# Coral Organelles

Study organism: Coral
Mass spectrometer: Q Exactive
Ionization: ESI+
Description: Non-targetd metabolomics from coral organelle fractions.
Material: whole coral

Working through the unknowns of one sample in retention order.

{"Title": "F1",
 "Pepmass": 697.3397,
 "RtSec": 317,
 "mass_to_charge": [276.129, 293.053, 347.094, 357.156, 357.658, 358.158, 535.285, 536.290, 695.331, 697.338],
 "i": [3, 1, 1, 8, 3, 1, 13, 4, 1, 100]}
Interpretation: Ion formula probably C33H54NaO14+. This scan alone may not settle the call.

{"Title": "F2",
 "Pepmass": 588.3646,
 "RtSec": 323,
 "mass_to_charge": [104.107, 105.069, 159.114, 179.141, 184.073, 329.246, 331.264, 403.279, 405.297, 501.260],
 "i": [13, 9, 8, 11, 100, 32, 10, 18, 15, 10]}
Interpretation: Probably PC 22:3, C30H54NO8P, as [M+H]+. This scan alone may not settle the call.
Peak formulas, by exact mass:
m/z 501.260 C25H42O8P+ (C5H13N lost)
m/z 331.264 C22H35O2+
m/z 184.073 C5H15NO4P+
m/z 104.107 C5H14NO+

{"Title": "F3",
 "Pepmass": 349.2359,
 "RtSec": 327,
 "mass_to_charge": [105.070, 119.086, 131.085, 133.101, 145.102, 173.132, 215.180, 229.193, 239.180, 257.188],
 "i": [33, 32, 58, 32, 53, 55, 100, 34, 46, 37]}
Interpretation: Ion formula probably C21H33O4+. This scan alone may not settle the call.
Peak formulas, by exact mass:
m/z 239.180 C18H23+
m/z 215.180 C16H23+
m/z 173.132 C13H17+
m/z 145.102 C11H13+
m/z 133.101 C10H13+
m/z 119.086 C9H11+
m/z 105.070 C8H9+

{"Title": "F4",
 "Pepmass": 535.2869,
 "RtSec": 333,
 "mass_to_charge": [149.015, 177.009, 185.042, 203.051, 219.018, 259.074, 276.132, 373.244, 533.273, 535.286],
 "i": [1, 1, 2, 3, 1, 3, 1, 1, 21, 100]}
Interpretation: Ion formula probably C27H44NaO9+. This scan alone may not settle the call.

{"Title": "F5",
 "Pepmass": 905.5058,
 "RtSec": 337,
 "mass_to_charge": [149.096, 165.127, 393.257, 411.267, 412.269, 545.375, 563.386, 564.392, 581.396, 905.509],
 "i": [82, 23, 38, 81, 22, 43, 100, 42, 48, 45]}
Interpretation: Ion formula probably C52H73O13+.

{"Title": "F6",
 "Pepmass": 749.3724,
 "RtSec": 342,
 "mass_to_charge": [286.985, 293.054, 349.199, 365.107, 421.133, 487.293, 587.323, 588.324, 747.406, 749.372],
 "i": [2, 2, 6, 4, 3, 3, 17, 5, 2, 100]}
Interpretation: Ion formula probably C37H58NaO14+.
Peak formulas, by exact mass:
m/z 749.372 C37H58NaO14+ (precursor)
m/z 587.323 C33H47O9+
m/z 365.107 C14H21O11+
m/z 349.199 C18H30NaO5+
m/z 286.985 C4H8NaO13+

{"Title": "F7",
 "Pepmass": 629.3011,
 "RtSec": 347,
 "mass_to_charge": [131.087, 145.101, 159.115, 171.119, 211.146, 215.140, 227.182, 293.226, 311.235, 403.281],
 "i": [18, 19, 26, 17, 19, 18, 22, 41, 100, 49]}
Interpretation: Low-mass fragments fit 145.101 C11H13+. No confident formula. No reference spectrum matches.

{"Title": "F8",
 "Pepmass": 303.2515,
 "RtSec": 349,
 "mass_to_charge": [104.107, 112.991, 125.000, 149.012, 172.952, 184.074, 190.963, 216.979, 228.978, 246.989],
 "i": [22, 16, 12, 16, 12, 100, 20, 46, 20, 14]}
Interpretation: No confident formula. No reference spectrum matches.

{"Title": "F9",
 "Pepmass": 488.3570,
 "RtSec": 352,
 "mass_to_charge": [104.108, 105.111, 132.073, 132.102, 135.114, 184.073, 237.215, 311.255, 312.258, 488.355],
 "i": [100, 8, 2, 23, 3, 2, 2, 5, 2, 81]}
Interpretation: Low-mass fragments fit 132.102 C6H14NO2+, 104.108 C5H14NO+. Possible markers: 104.108 (choline). No confident formula. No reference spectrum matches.

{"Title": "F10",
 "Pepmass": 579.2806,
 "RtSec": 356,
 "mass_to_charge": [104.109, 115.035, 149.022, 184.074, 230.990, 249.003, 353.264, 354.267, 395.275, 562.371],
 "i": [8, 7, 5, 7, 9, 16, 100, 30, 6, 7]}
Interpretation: The ion is C25H48NaO11S+. Another ion of the same compound would help confirm this.

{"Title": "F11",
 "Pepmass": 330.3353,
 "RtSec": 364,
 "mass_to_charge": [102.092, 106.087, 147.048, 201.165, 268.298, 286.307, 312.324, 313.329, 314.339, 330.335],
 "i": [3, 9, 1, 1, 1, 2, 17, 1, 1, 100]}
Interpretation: Losses from the precursor: H2O to 312.324. Low-mass fragments fit 106.087 C4H12NO2+. No confident formula. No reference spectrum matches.

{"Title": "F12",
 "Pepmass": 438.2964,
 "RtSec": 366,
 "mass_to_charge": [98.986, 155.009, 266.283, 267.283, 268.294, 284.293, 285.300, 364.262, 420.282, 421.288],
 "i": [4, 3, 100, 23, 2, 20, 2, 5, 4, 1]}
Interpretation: Ion formula probably C21H45NO6P+. This scan alone may not settle the call.

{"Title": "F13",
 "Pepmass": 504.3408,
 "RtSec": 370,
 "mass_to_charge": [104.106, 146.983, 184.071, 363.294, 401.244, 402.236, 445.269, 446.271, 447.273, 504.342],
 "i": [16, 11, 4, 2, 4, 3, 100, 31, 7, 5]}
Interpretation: C24H52NNaO6P+; most likely C24H52NO6P as [M+Na]+. No structure assigned. This scan alone may not settle the call.
Peak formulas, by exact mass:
m/z 504.342 C24H52NNaO6P+ (precursor)
m/z 445.269 C21H43NaO6P+ (C3H9N lost)
m/z 401.244 C19H39NaO5P+
m/z 146.983 C2H5NaO4P+

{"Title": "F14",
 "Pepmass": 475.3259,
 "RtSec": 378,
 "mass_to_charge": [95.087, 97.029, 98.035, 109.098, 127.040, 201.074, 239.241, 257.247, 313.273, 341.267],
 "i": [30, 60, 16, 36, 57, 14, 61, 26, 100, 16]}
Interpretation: Losses from the precursor: C6H10O5 to 313.273. Low-mass fragments fit 97.029 C5H5O2+. No confident formula. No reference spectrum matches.

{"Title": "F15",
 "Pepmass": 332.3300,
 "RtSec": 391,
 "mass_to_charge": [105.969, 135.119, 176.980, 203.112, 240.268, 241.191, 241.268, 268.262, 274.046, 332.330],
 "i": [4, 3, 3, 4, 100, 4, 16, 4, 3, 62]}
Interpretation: Tentatively Benzyl-dimethyl-tetradecylammonium, CCCCCCCCCCCCCC[N+](C)(C)Cc1ccccc1 or a related isomer (C23H42N, [M]+). Likely class: Benzene and substituted derivatives. This scan alone may not settle the call.
Candidates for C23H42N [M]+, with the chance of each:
Benzyl-dimethyl-tetradecylammonium, CCCCCCCCCCCCCC[N+](C)(C)Cc1ccccc1: 0.57
not listed: 0.43
Peak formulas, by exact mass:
m/z 332.330 C23H42N+ (precursor)
m/z 240.268 C16H34N+ (C7H8 lost)

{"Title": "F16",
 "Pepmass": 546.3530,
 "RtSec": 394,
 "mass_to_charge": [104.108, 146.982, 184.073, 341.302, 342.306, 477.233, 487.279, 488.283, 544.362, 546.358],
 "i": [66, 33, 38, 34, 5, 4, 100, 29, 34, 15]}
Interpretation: Probably LPC 18:0, C26H54NO7P, as [M+Na]+. This scan alone may not settle the call.
Peak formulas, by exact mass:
m/z 546.358 C26H54NNaO7P+ (precursor)
m/z 487.279 C23H45NaO7P+ (C3H9N lost)
m/z 146.982 C2H5NaO4P+
m/z 104.108 C5H14NO+

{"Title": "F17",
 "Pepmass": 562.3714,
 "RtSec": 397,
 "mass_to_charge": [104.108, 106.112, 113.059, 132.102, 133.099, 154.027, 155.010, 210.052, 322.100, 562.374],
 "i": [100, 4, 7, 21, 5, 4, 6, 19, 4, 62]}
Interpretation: Ion formula probably C30H53NNaO7+.
Peak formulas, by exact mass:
m/z 562.374 C30H53NNaO7+ (precursor)
m/z 132.102 C6H14NO2+
m/z 113.059 C6H9O2+
m/z 104.108 C5H14NO+

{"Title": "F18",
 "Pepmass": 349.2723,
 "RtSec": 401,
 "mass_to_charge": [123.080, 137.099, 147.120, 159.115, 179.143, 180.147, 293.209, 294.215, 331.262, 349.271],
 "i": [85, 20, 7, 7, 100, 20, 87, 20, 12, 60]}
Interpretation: Losses from the precursor: H2O to 331.262, C4H8 to 293.209. Tentative formulas, best first: C20H38NaO3+, score 0.08. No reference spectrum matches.

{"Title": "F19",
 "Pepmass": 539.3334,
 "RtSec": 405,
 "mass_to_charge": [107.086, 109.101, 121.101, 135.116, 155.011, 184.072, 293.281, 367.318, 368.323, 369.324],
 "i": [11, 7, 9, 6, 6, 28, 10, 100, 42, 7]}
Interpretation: Ion formula probably C26H52O9P+. This scan alone may not settle the call.

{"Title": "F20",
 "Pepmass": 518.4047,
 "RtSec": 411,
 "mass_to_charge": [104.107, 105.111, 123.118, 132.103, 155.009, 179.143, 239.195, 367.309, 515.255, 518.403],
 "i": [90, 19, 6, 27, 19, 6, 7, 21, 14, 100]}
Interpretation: Tentatively LDGCC 18:0, CCCCCCCCCCCCCCCCCC(=O)OCC(O)COC(OCC[N+](C)(C)C)C(=O)[O-] or a related isomer (C28H55NO7, [M+H]+). This scan alone may not settle the call.
Candidates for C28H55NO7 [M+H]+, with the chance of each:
LDGCC 18:0, CCCCCCCCCCCCCCCCCC(=O)OCC(O)COC(OCC[N+](C)(C)C)C(=O)[O-]: 0.59
not listed: 0.41
Peak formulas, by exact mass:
m/z 518.403 C28H56NO7+ (precursor)
m/z 179.143 C12H19O+
m/z 132.103 C6H14NO2+
m/z 104.107 C5H14NO+

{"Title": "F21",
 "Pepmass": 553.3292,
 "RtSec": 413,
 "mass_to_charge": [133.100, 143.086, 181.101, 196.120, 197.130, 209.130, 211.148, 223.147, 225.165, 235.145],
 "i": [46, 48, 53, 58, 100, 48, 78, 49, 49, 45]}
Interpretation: Low-mass fragments fit 143.086 C11H11+. No confident formula. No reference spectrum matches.

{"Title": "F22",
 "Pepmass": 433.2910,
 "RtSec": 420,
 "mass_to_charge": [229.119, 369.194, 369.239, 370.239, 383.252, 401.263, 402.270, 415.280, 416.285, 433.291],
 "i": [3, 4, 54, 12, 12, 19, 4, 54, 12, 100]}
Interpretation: Losses from the precursor: H2O to 415.280. Tentative formulas, best first: C21H41N2O7+, score 0.90. If right, neutral C21H40N2O7, [M+H]+. If C21H41N2O7+: assigned ions: 415.280 C21H39N2O6+, 401.263 C20H37N2O6+, 369.239 C19H33N2O5+, 229.119 C10H17N2O4+. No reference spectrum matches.

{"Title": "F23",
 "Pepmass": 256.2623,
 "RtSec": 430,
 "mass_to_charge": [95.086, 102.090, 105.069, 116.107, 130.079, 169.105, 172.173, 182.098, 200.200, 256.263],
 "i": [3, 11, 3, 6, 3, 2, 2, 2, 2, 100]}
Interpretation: Losses from the precursor: C4H8 to 200.200. Low-mass fragments fit 116.107 C6H14NO+. No confident formula. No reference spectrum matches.

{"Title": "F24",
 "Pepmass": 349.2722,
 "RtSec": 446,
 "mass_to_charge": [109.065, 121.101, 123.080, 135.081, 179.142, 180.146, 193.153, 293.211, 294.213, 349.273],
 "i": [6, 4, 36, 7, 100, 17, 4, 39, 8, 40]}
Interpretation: Low-mass fragments fit 135.081 C9H11O+, 123.080 C8H11O+, 109.065 C7H9O+. No confident formula. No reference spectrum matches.

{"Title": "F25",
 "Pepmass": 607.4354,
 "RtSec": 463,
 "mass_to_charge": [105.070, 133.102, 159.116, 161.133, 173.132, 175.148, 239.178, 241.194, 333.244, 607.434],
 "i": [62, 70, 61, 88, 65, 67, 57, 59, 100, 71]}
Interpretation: C39H59O5+; most likely C39H58O5 as [M+H]+. No structure assigned.
Peak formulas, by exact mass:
m/z 607.434 C39H59O5+ (precursor)
m/z 333.244 C21H33O3+
m/z 175.148 C13H19+
m/z 173.132 C13H17+
m/z 161.133 C12H17+
m/z 159.116 C12H15+
m/z 133.102 C10H13+
m/z 105.070 C8H9+

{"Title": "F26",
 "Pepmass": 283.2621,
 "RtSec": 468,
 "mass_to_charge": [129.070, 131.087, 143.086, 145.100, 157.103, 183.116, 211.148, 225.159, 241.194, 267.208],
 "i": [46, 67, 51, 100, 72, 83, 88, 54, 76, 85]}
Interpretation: Ion formula probably C18H35O2+. This scan alone may not settle the call. Much of the strong signal is not assigned to this ion.

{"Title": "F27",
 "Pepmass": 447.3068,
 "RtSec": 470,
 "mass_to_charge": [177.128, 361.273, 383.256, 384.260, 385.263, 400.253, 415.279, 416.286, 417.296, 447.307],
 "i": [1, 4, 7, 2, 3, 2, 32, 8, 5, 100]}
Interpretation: Losses from the precursor: CH2O to 417.296. Tentative formulas, best first: C22H43N2O7+, score 0.14. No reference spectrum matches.

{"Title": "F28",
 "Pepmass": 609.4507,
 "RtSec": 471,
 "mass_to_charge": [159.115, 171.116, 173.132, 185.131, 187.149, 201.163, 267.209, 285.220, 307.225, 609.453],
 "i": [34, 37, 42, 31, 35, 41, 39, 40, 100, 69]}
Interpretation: The ion is C39H61O5+. This scan alone may not settle the call.

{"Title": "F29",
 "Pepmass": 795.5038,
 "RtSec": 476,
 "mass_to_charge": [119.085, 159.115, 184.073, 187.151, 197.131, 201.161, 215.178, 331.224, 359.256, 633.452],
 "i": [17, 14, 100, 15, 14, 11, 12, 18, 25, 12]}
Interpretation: Losses from the precursor: C6H10O5 to 633.452. No confident formula. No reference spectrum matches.

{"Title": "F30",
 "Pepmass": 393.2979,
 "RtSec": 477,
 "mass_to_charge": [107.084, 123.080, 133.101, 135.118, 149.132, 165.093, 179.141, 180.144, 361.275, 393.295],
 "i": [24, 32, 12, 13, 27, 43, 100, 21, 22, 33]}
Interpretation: Low-mass fragments fit 149.132 C11H17+, 133.101 C10H13+. No confident formula. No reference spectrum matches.

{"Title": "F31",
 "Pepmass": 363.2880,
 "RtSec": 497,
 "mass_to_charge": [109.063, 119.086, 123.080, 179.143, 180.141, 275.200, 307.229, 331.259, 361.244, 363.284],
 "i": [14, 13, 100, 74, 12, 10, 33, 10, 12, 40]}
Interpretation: Ion formula probably C23H39O3+. This scan alone may not settle the call.
Candidates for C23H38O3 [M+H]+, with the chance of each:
methyl 11-(3,4-dimethyl-5-pentylfuran-2-yl)undec-10-enoate, CCCCCc1oc(C=CCCCCCCCCC(=O)OC)c(C)c1C: 0.39
not listed: 0.61
Peak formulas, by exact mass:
m/z 275.200 C18H27O2+ (C5H12O lost)
m/z 179.143 C12H19O+
m/z 123.080 C8H11O+
m/z 119.086 C9H11+

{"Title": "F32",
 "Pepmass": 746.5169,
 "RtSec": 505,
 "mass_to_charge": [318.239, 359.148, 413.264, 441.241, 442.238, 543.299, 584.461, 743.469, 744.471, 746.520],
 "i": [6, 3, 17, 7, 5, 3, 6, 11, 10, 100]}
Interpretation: Ion formula probably C41H73NNaO9+. This scan alone may not settle the call.

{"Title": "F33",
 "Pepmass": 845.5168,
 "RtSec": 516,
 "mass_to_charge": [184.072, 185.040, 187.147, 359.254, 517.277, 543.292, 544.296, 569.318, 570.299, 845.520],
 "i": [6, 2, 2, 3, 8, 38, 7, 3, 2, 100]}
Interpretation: Ion formula probably C49H74NaO10+. This scan alone may not settle the call.
Peak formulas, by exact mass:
m/z 845.520 C49H74NaO10+ (precursor)
m/z 543.292 C29H44NaO8+
m/z 517.277 C27H42NaO8+
m/z 184.072 C9H12O4+•

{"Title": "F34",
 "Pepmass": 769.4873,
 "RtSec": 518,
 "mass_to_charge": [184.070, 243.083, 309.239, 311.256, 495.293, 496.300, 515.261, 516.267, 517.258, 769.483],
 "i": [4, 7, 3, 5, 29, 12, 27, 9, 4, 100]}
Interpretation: No confident formula. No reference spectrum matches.
